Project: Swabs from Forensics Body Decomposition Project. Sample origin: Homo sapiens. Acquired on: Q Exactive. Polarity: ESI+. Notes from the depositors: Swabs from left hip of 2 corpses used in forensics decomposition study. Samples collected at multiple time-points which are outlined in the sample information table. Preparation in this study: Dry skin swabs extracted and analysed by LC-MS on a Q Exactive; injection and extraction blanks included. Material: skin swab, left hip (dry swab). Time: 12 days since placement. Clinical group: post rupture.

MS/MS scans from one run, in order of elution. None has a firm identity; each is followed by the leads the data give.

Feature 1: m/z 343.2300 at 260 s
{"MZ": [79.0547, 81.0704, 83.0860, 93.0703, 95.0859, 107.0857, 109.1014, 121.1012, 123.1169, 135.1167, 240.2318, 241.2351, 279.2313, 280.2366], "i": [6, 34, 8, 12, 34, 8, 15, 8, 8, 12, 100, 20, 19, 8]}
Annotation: Small ions: 135.1167 C10H15+, 123.1169 C9H15+, 109.1014 C8H13+, 107.0857 C8H11+, 95.0859 C7H11+, 93.0703 C7H9+, 83.0860 C6H11+, 81.0704 C6H9+, 79.0547 C6H7+.

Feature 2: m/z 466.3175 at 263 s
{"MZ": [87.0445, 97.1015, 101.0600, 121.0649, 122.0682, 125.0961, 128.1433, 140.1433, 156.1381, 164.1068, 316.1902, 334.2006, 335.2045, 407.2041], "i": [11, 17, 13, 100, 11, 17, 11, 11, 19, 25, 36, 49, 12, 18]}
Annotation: Tentative formulas, best first: C26H44NO6+, score 0.55. If C26H44NO6+: fragments: 334.2006 C19H28NO4+, 164.1068 C10H14NO+, 156.1381 C9H18NO+, 140.1433 C9H18N+, 128.1433 C8H18N+, 125.0961 C8H13O+, 121.0649 C8H9O+, 101.0600 C5H9O2+, 97.1015 C7H13+, 87.0445 C4H7O2+.

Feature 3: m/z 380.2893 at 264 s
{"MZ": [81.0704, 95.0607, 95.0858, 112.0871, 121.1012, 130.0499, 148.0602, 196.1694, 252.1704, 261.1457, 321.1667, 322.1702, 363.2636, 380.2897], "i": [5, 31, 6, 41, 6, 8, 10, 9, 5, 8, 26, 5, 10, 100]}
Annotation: Likely formula C21H37N3O3 ([M+H]+, ion C21H38N3O3+). Confidence 0.78.
Fragment ions: 380.2897 precursor; 363.2636 C21H35N2O3+; 252.1704 C13H22N3O2+; 196.1694 C12H22NO+; 130.0499 C5H8NO3+; 112.0871 C5H10N3+; 95.0858 C7H11+; 95.0607 C5H7N2+; 81.0704 C6H9+
Possible structures for C21H37N3O3 [M+H]+ (probability): His-C15:0, CCCCCCCCCCCCCCC(=O)NC(Cc1ncc[nH]1)C(=O)O (12%); 3-(1H-imidazol-5-yl)-2-(pentadecanoylamino)propanoic acid, CCCCCCCCCCCCCCC(=O)NC(Cc1cnc[nH]1)C(=O)O (in silico) (6%); something else (82%)

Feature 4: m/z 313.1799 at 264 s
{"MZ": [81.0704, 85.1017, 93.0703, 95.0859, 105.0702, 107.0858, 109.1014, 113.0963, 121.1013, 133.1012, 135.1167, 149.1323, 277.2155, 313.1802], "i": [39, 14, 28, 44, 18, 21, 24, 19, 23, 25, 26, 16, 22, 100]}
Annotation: Ion formula probably C20H25O3+. Confidence 0.83.
Fragment ions: 313.1802 precursor; 149.1323 C11H17+; 135.1167 C10H15+; 113.0963 C7H13O+; 109.1014 C8H13+; 107.0858 C8H11+; 105.0702 C8H9+; 95.0859 C7H11+; 93.0703 C7H9+; 85.1017 C6H13+; 81.0704 C6H9+

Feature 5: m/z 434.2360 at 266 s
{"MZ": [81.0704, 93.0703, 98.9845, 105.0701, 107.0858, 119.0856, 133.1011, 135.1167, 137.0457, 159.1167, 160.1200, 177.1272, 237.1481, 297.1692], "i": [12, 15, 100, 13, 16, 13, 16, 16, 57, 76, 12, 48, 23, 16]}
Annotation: Likely formula C20H32O9 ([M+NH4]+, ion C20H36NO9+). Confidence 0.93.
Fragment ions: 297.1692 C16H25O5+; 237.1481 C14H21O3+; 177.1272 C12H17O+; 159.1167 C12H15+; 137.0457 C4H9O5+; 135.1167 C10H15+; 119.0856 C9H11+; 107.0858 C8H11+; 105.0701 C8H9+; 93.0703 C7H9+; 81.0704 C6H9+

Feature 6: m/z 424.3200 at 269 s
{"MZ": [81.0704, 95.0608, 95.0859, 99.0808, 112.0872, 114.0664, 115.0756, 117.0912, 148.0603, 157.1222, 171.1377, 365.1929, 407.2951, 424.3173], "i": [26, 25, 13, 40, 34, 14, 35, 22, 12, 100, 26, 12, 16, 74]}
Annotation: Tentative formulas, best first: C28H42NO2+, score 0.61. If C28H42NO2+: main product ions: 407.2951 C28H39O2+, 171.1377 C10H19O2+, 157.1222 C9H17O2+, 117.0912 C6H13O2+, 115.0756 C6H11O2+, 99.0808 C6H11O+, 95.0859 C7H11+, 81.0704 C6H9+. Mass differences fit NH3 to 407.2951.

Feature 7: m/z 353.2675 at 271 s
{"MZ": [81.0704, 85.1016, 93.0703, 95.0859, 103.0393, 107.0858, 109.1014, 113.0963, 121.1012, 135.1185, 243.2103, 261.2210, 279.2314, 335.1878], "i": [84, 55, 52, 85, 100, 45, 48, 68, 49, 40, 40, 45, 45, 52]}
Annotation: Small ions: 113.0963 C7H13O+, 109.1014 C8H13+, 107.0858 C8H11+, 103.0393 C4H7O3+, 95.0859 C7H11+, 93.0703 C7H9+, 85.1016 C6H13+, 81.0704 C6H9+.

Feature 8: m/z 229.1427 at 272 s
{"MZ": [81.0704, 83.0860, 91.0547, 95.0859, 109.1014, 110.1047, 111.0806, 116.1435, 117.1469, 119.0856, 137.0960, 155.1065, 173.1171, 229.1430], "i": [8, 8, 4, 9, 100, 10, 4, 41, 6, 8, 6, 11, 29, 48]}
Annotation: Likely formula C12H20O4 ([M+H]+, ion C12H21O4+). Confidence 0.89.
Fragment ions: 229.1430 precursor; 173.1171 C9H17O3+; 155.1065 C9H15O2+; 137.0960 C9H13O+; 119.0856 C9H11+; 109.1014 C8H13+; 95.0859 C7H11+; 91.0547 C7H7+; 83.0860 C6H11+; 81.0704 C6H9+
